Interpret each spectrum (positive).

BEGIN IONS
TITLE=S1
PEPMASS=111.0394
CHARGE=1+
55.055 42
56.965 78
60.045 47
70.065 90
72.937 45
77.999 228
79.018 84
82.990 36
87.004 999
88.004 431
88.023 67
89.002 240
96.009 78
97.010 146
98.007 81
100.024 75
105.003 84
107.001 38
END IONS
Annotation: Formula: undetermined. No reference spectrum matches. RT 215 s.

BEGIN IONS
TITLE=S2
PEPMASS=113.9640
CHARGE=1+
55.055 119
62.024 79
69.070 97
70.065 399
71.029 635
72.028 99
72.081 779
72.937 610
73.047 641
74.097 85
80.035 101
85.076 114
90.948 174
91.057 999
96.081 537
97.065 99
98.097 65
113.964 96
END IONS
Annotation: Formula: undetermined. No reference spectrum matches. RT 207 s.

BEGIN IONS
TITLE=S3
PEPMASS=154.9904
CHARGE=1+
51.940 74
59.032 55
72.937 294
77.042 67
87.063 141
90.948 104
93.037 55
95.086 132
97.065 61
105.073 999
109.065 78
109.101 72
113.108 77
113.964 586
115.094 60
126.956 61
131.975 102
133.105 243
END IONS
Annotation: Reads as iron adduct ion (FeC4H7N2O+). RT 222 s.

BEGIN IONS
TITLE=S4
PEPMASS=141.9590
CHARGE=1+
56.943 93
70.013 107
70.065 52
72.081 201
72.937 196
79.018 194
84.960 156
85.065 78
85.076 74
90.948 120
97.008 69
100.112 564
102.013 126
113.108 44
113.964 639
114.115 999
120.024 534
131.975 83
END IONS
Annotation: Reads as iron adduct ion (FeC3H4NO2+). RT 218 s.

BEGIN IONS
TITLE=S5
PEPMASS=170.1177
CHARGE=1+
55.055 226 C4H7+
67.055 127 C5H7+
81.070 114 C6H9+ (loss of C3H7NO2)
83.086 283 C6H11+ (loss of C3H5NO2)
88.953 112
93.070 175 C7H9+ (loss of C2H7NO2)
97.101 314 C7H13+ (loss of C2H3NO2)
100.112 999 C6H14N+ (loss of C3H2O2)
107.086 389 C8H11+ (loss of CH5NO2)
109.065 122 C7H9O+ (loss of C2H7NO)
111.081 318 C7H11O+ (loss of C2H5NO)
124.112 198 C8H14N+ (loss of CH2O2)
125.096 464 C8H13O+ (loss of CH3NO)
130.967 314
142.147 389
148.977 280
153.091 126 C9H13O2+ (loss of NH3)
170.118 138 C9H16NO2+ (precursor)
END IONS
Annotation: Ion C9H16NO2+, likely [M+H]+ of C9H15NO2; structure open. RT 204 s.

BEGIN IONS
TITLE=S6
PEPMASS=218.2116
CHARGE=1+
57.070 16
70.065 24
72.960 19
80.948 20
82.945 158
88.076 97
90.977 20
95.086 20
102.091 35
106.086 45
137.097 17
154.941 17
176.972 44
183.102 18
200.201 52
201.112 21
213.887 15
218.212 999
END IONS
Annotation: Composition C12H28NO2+; not identified further. RT 231 s.

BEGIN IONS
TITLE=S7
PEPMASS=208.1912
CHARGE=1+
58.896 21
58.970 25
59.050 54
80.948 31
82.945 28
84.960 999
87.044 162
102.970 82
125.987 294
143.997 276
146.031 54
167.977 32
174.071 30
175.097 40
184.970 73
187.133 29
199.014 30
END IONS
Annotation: Best ion formula, uncertain: C10H26NO3+. This spectrum alone may not be enough to confirm it. Much of the strong signal is not assigned to this ion. RT 228 s.

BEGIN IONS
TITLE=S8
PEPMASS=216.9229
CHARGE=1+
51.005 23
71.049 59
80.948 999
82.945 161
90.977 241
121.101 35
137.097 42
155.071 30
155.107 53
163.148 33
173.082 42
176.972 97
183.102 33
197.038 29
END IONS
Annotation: Reads as salt cluster ion (C2O2ClF3Na3+). RT 227 s.

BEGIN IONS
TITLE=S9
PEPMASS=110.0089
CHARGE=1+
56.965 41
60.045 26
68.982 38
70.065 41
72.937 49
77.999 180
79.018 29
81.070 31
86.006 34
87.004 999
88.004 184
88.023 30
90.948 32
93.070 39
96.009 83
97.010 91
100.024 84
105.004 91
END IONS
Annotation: Reads as magnesium adduct ion (MgC3H4NO2+). RT 222 s.

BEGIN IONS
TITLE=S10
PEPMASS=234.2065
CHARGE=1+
62.011 38
70.065 55 C4H8N+
74.984 36
142.123 86
161.923 46
188.165 999 C10H22NO2+ (loss of C2H6O)
189.169 91
214.226 51
225.814 43
234.206 962 C12H28NO3+ (precursor)
END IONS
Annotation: Ion C12H28NO3+, likely [M+H]+ of C12H27NO3; structure open. RT 212 s.

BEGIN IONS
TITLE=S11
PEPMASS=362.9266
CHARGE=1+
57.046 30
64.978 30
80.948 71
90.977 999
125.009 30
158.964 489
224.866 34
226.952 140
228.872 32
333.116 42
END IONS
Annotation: Reads as salt cluster ion (C5H5O10Na6+). RT 208 s.

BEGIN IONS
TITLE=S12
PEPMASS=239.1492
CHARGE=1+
73.029 177 C3H5O2+
84.960 81
89.060 999 C4H9O2+
99.044 63 C5H7O2+
100.112 77
104.962 68
133.087 250 C6H13O3+
139.001 59
143.928 67
167.155 79
178.162 67
180.970 65
195.123 183 C8H19O5+ (loss of C2H4O)
END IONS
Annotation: Likely pentaethylene glycol, OCCOCCOCCOCCOCCO or a close isomer (C10H22O6, [M+H]+). Class: Organooxygen compounds. RT 220 s.
Candidates for C10H22O6 [M+H]+, with the chance of each: pentaethylene glycol, OCCOCCOCCOCCOCCO 0.43 | other 0.57

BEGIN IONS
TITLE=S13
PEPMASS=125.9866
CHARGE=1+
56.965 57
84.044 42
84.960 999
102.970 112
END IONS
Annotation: Reads as calcium adduct ion (CaC3H4NO2+). RT 218 s.

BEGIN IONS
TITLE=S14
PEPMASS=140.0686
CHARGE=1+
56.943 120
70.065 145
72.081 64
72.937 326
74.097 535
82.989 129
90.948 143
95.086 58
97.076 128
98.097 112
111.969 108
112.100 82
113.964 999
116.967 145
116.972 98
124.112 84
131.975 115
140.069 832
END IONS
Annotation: Fragments with one fitting formula: 72.081 C4H10N+, 70.065 C4H8N+. Formula: undetermined. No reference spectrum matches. RT 215 s.

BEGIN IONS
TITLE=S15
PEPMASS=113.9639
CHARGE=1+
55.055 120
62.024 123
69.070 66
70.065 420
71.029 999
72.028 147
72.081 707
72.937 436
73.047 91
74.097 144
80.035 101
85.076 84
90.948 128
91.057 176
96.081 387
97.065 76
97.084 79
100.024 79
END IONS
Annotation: Formula: undetermined. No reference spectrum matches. RT 229 s.

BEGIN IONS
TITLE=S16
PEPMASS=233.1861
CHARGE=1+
55.026 39
64.058 41
66.080 41
96.922 80
98.096 47 C6H12N+
107.086 68 C8H11+
112.963 40
135.081 65
140.961 45
152.107 80 C9H14NO+ (loss of C2H11NO2)
153.039 49
153.091 86
164.921 49
164.930 253
170.118 999 C9H16NO2+ (loss of C2H9NO)
171.121 110
188.129 111 C9H18NO3+ (loss of C2H7N)
218.916 53
END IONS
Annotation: Ion C11H25N2O3+, likely [M+NH4]+ of C11H21NO3; structure open. RT 206 s.
Candidates for C11H21NO3 [M+NH4]+, with the chance of each: ethyl 9-amino-9-oxononanoate, CCOC(=O)CCCCCCCC(N)=O 0.24 | CN(C)C(=O)CCCCCCCC(=O)O (in silico) 0.05 | other 0.71

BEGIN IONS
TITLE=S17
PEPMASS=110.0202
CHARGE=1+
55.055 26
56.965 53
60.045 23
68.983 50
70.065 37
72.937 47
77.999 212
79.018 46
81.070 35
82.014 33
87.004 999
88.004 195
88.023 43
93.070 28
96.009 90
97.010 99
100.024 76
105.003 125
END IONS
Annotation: Reads as magnesium adduct ion (MgC2H4N3O+). RT 209 s.

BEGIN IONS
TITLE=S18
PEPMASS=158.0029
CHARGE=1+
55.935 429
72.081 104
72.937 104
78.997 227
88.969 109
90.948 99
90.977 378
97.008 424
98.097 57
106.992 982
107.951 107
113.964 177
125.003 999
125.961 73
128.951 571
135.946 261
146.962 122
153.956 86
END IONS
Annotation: Formula: undetermined. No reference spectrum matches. RT 227 s.

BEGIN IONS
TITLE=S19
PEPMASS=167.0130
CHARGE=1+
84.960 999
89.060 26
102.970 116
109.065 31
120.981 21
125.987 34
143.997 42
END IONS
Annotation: Likely inorganic or metal-containing ion. RT 219 s.

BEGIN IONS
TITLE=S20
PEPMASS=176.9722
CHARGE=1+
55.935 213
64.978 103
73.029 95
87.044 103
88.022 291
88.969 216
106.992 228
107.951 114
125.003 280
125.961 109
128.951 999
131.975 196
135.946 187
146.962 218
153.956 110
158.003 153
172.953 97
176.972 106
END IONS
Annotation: Likely inorganic or metal-containing ion. RT 205 s.

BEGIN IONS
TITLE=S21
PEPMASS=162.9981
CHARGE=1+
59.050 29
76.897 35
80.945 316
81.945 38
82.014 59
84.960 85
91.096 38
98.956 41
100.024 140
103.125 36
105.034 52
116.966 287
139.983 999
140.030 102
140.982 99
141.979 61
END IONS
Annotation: Likely inorganic or metal-containing ion. RT 210 s.

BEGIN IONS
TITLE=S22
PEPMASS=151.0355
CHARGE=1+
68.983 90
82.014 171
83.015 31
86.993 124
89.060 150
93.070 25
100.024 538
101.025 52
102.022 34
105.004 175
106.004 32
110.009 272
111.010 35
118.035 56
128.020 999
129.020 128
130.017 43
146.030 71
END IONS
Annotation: Reads as magnesium adduct ion (MgC5H7N2O2+). RT 215 s.

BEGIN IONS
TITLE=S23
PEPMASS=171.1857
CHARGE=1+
55.055 104 C4H7+
67.055 137 C5H7+
69.070 108 C5H9+
83.086 114 C6H11+ (loss of C4H12N2)
89.071 127
89.940 108
93.070 95 C7H9+ (loss of C3H14N2)
100.112 999 C6H14N+ (loss of C4H9N)
107.086 109
107.951 89
109.101 273
111.081 297
113.107 112 C6H13N2+ (loss of C4H10)
125.096 242
130.967 289
142.147 380
148.977 381
150.014 119
END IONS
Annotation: Ion C10H23N2+, likely [M+H]+ of C10H22N2; structure open. RT 208 s.

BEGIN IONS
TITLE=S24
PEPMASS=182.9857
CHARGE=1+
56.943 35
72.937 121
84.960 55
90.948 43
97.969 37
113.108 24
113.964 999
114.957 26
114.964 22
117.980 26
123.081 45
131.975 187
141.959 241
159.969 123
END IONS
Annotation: Likely inorganic or metal-containing ion. RT 216 s.

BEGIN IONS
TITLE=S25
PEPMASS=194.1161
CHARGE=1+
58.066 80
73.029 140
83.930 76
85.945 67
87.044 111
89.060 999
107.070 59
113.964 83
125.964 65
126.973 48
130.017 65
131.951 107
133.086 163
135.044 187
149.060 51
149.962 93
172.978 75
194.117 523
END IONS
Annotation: Fragments with one fitting formula: 133.086 C6H13O3+, 89.060 C4H9O2+, 87.044 C4H7O2+, 73.029 C3H5O2+, 58.066 C3H8N+. Formula: undetermined. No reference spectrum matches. RT 212 s.

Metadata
Acquired on: Q Exactive
Study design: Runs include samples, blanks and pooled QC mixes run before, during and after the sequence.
Study: Laboratory UC Berkeley Metabolomics
MassIVE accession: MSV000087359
